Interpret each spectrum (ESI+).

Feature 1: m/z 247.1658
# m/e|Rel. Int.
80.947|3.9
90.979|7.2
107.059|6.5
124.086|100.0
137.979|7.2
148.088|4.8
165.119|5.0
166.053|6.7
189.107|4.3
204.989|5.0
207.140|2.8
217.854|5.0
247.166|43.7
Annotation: Tentative composition C11H23N2O4+. Some main peaks are unassigned, so the spectrum may be mixed. RT = 14.3 min

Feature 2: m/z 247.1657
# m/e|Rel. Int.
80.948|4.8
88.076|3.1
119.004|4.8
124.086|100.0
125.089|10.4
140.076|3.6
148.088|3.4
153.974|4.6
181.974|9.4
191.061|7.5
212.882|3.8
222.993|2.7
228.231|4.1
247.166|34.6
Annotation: The ion is C12H19N6+. A better scan would help confirm this. Estimated probability 0.97. RT = 14.3 min.
Fragment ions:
m/z 124.086 C6H10N3+ (loss of C6H9N3)
m/z 247.166 C12H19N6+ (precursor)

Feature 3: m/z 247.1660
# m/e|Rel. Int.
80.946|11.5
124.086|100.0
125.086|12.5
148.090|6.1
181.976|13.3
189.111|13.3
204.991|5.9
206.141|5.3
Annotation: The ion is C12H19N6+. A better scan would help confirm this. Estimated probability 0.96. RT = 14.3 min.
Fragment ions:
m/z 124.086 C6H10N3+ (loss of C6H9N3)

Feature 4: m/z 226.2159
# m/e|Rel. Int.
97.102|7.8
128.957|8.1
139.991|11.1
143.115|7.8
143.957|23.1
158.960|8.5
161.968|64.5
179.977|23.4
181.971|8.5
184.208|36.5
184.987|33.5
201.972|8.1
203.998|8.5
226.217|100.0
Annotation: Tentative composition C14H28NO+. The call may need more than this one scan. Some main peaks are unassigned, so the spectrum may be mixed. RT = 14.3 min

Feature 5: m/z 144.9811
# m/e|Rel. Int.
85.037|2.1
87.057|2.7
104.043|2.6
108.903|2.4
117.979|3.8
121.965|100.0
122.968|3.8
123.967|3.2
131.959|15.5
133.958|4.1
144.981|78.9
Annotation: Reads as inorganic or metal-containing ion. Estimated probability 0.80. RT = 14.3 min

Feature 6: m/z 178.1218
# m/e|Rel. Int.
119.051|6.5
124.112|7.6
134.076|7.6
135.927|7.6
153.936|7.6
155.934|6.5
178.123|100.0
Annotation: Tentative composition C11H16NO+. RT = 14.4 min

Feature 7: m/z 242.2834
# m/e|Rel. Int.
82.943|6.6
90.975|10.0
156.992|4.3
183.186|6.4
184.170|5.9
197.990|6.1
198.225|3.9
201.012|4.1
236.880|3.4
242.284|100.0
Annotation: Tentative composition C16H36N+. RT = 14.3 min

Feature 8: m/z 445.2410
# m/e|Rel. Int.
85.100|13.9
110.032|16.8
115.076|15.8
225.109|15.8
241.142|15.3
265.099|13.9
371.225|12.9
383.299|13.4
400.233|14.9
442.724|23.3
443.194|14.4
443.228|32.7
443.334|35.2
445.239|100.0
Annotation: No formula scored well. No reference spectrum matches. RT = 14.4 min

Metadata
Acquired on: maXis
Sample: run type: pooled QC
Data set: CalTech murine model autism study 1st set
